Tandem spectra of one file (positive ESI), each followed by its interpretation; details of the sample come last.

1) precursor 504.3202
89.060 ... 11 C4H9O2+,
124.996 ... 4,
133.086 ... 28 C6H13O3+,
169.199 ... 5,
177.112 ... 4,
239.150 ... 12,
240.151 ... 5,
245.135 ... 4,
313.273 ... 9 C19H37O3+,
407.337 ... 100 C22H47O6+ loss of H3NO3S,
407.396 ... 7,
408.337 ... 29,
424.363 ... 62,
425.366 ... 22,
426.370 ... 5,
501.327 ... 4
Annotation: Tentatively C12-alkyl-5-ethoxy-sulfate, CCCCCCCCCCCCOCCOCCOCCOCCOCCOS(=O)(=O)O or a related isomer (C22H46O9S, [M+NH4]+). It comes off at 6.1 min.
Possible structures for C22H46O9S [M+NH4]+ (probability): C12-alkyl-5-ethoxy-sulfate, CCCCCCCCCCCCOCCOCCOCCOCCOCCOS(=O)(=O)O, p=60% | something else, p=40%

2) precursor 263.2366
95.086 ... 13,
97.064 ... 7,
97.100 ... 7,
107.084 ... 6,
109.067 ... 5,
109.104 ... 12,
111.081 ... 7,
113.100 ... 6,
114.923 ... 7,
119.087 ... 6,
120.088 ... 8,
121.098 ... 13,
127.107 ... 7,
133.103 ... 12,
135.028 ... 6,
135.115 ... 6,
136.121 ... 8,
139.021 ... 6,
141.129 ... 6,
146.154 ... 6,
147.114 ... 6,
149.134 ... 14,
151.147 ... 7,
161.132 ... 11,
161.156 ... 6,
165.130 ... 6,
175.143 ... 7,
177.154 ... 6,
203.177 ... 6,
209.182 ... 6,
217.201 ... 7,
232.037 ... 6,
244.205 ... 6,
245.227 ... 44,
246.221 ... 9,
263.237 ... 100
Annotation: Best ion formula, uncertain: C18H31O+. It comes off at 6.2 min.

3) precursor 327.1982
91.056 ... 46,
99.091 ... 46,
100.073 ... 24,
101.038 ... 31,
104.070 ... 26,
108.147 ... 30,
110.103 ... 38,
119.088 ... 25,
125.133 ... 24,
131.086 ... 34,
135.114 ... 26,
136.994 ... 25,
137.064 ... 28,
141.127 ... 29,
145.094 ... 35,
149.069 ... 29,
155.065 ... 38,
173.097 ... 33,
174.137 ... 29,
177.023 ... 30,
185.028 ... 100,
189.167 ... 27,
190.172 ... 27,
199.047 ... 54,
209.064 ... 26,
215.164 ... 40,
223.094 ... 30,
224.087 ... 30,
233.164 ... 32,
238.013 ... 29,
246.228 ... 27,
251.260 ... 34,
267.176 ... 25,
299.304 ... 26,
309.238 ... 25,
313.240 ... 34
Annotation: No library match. No confident formula. Mass differences fit C2H4O2 to 267.176. Low-mass fragments fit 125.133 C9H17+, 104.070 C4H10NO2+, 99.091 C5H11N2+, 91.056 C7H7+. Possible markers: 91.056 (benzyl or tropylium). It comes off at 6.2 min.

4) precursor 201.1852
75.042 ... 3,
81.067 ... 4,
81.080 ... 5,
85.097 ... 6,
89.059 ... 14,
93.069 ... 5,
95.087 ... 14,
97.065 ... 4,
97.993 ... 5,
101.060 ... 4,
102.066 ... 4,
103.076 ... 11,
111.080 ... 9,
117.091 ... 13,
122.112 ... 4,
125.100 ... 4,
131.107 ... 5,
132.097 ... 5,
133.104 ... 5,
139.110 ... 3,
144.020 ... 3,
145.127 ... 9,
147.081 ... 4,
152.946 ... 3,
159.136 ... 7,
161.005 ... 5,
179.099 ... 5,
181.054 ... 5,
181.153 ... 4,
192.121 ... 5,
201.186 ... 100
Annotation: Best ion formula, uncertain: C12H25O2+. It comes off at 6.3 min.

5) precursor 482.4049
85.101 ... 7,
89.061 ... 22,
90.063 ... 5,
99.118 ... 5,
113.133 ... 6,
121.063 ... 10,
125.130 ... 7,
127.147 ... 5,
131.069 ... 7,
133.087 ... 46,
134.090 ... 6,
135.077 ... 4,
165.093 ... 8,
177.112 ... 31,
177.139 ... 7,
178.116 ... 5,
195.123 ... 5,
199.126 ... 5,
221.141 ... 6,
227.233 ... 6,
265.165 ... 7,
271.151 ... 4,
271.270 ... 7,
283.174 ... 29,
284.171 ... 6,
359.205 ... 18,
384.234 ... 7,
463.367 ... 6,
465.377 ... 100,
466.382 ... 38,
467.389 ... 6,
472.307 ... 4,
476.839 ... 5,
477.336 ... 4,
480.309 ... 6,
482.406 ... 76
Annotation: Best ion formula, uncertain: C25H56NO7+. The call may need more than this one scan. It comes off at 6.6 min.

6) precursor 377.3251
85.100 ... 16,
89.060 ... 38,
90.998 ... 5,
99.116 ... 16 C7H15+,
99.135 ... 5,
100.075 ... 5,
103.038 ... 7,
107.070 ... 11 C4H11O3+,
111.120 ... 5,
113.131 ... 17,
116.087 ... 5,
127.147 ... 14,
133.085 ... 52,
134.099 ... 8,
141.175 ... 5,
147.105 ... 5,
148.819 ... 5,
151.098 ... 5 C6H15O4+,
177.112 ... 20,
183.211 ... 5 C13H27+,
195.122 ... 100 C8H19O5+,
196.126 ... 7,
196.176 ... 5,
197.123 ... 7,
209.092 ... 7,
213.225 ... 5 C14H29O+,
257.253 ... 12,
281.254 ... 5,
301.290 ... 5,
315.288 ... 6,
333.300 ... 5 C19H41O4+ loss of C2H4O,
359.193 ... 5,
363.312 ... 100 C20H43O5+ loss of CH2,
363.383 ... 5,
375.259 ... 5,
377.326 ... 90 C21H45O5+ precursor
Annotation: Likely formula C21H44O5 ([M+H]+, ion C21H45O5+). A better scan would help confirm this. It comes off at 6.7 min.
Possible structures for C21H44O5 [M+H]+ (probability): 2-[2-[2-(2-tridecoxyethoxy)ethoxy]ethoxy]ethanol, CCCCCCCCCCCCCOCCOCCOCCOCCO, p=31% | 2-[2-[2-[2-(11-methyldodecoxy)ethoxy]ethoxy]ethoxy]ethanol, CC(C)CCCCCCCCCCOCCOCCOCCOCCO, p=3% | something else, p=66%

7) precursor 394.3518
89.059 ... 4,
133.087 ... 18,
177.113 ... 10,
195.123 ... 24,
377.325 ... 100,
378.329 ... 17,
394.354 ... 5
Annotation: Composition C21H48NO5+; not identified further. A better scan would help confirm this. It comes off at 6.7 min.

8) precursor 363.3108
85.102 ... 9 C6H13+,
89.060 ... 54,
97.100 ... 7,
99.115 ... 12,
101.044 ... 4,
105.030 ... 7,
107.070 ... 11 C4H11O3+,
107.083 ... 5,
111.119 ... 5 C8H15+,
112.005 ... 4,
113.131 ... 7,
133.085 ... 54,
134.088 ... 5,
151.098 ... 6 C6H15O4+,
152.102 ... 5,
159.029 ... 5,
163.078 ... 4,
169.196 ... 9 C12H25+,
177.113 ... 14,
178.119 ... 10,
189.195 ... 4,
195.124 ... 69 C8H19O5+,
196.125 ... 8,
206.188 ... 4,
212.995 ... 6,
213.221 ... 11,
239.165 ... 5,
244.003 ... 5,
252.160 ... 4,
257.246 ... 23,
258.253 ... 4,
264.709 ... 4,
275.264 ... 5,
301.268 ... 7,
321.260 ... 5,
363.311 ... 100 C20H43O5+ precursor
Annotation: Best ion formula, uncertain: C20H43O5+. This ion alone may not settle the call. It comes off at 6.7 min.

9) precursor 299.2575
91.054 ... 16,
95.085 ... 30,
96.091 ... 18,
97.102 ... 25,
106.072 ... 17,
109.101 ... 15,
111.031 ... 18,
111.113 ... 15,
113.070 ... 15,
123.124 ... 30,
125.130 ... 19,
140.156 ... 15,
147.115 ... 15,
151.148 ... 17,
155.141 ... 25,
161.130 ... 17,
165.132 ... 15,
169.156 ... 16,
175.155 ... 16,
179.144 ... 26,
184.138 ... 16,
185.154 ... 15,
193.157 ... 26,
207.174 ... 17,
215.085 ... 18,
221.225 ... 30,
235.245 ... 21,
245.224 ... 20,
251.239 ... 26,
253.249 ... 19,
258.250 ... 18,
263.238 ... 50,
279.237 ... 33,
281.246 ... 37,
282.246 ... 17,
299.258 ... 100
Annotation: Best ion formula, uncertain: C18H35O3+. Some main peaks are unassigned, so the spectrum may be mixed. It comes off at 6.8 min.

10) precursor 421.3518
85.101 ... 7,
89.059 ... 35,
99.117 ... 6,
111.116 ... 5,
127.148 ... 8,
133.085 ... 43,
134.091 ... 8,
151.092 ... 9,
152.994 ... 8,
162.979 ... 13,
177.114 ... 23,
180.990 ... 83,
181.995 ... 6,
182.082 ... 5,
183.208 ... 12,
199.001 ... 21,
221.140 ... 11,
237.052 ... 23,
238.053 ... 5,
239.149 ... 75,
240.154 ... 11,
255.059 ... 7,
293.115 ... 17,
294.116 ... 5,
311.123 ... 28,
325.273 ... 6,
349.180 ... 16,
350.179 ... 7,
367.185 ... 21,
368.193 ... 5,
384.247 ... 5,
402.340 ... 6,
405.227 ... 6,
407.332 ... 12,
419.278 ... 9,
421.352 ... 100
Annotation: Likely formula C23H48O6 ([M+H]+, ion C23H49O6+). It comes off at 6.8 min.

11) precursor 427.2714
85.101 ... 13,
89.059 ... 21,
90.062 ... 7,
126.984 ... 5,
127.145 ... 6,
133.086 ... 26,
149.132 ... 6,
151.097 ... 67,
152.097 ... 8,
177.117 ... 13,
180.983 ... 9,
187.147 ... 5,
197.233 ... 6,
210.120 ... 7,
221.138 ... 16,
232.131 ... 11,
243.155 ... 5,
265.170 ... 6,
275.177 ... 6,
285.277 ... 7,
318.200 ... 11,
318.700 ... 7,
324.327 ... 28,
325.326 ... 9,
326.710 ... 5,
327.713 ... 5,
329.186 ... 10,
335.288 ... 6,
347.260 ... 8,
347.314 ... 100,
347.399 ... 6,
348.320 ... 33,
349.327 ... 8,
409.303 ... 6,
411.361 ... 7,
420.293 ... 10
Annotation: Best ion formula, uncertain: C20H43O7S+. A better scan would help confirm this. It comes off at 6.9 min.

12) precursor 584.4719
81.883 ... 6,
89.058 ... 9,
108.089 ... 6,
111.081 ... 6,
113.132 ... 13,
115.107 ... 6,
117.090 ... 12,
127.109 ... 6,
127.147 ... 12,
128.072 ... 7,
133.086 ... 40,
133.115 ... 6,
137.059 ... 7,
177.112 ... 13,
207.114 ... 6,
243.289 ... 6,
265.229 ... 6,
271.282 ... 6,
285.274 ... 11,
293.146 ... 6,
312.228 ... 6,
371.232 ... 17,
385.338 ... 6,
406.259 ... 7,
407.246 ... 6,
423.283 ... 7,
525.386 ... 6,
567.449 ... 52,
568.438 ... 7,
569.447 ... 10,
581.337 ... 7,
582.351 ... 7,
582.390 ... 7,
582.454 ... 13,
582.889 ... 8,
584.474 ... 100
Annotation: Best ion formula, uncertain: C30H66NO9+. A better scan would help confirm this. It comes off at 6.9 min.

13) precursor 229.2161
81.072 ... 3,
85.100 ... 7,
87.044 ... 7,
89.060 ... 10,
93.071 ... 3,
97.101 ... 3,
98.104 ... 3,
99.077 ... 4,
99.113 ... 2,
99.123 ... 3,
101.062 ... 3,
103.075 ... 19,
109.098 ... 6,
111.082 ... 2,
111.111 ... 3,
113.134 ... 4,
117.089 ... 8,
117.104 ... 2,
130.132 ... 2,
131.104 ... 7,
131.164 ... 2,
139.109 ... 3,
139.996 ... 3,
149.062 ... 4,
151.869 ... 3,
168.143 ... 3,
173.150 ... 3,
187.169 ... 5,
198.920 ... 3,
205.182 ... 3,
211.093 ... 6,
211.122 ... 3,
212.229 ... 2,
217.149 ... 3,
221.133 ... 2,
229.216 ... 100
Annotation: Best ion formula, uncertain: C14H29O2+. It comes off at 7.0 min.

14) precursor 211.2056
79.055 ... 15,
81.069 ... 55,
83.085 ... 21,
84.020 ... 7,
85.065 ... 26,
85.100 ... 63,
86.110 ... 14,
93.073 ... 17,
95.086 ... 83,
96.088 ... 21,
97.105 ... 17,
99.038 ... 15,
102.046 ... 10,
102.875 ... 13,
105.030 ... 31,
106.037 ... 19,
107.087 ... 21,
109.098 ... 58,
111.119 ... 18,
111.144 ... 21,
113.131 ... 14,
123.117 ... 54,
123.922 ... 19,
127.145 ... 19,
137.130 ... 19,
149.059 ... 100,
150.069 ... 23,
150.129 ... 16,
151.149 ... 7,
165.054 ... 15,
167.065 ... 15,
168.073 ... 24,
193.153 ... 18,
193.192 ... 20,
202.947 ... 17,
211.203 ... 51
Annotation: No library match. No confident formula. Low-mass fragments fit 83.085 C6H11+. It comes off at 7.0 min.

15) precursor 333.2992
89.061 ... 47,
90.061 ... 6,
97.107 ... 6,
99.121 ... 6,
107.083 ... 11,
113.129 ... 9,
114.985 ... 5,
115.149 ... 9 C8H19+,
133.087 ... 29,
134.091 ... 6,
141.170 ... 6,
149.061 ... 100,
150.063 ... 30,
151.042 ... 8,
151.097 ... 83 C6H15O4+,
151.805 ... 8,
152.103 ... 7,
183.210 ... 6,
215.176 ... 6,
239.239 ... 7 C16H31O+ loss of C3H10O3,
257.227 ... 6,
271.266 ... 5 C17H35O2+ loss of C2H6O2,
273.254 ... 6,
275.094 ... 6,
279.135 ... 7,
299.119 ... 5,
299.248 ... 6,
308.198 ... 5,
315.116 ... 6,
315.149 ... 6,
315.260 ... 6,
317.282 ... 7,
319.297 ... 6,
321.157 ... 8,
331.216 ... 9,
333.297 ... 28
Annotation: Best ion formula, uncertain: C19H41O4+. It comes off at 7.0 min.
Possible structures for C19H40O4 [M+H]+ (probability): 2-[2-(2-tridecoxyethoxy)ethoxy]ethanol, CCCCCCCCCCCCCOCCOCCOCCO, p=38% | something else, p=62%

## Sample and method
Organism: Homo sapiens
Instrument: maXis
Preparation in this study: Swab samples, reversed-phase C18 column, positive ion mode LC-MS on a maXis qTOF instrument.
Method: C18 column, positive mode, maXis
Material: skin swab, foot
Dataset: Surferbiome Morocco
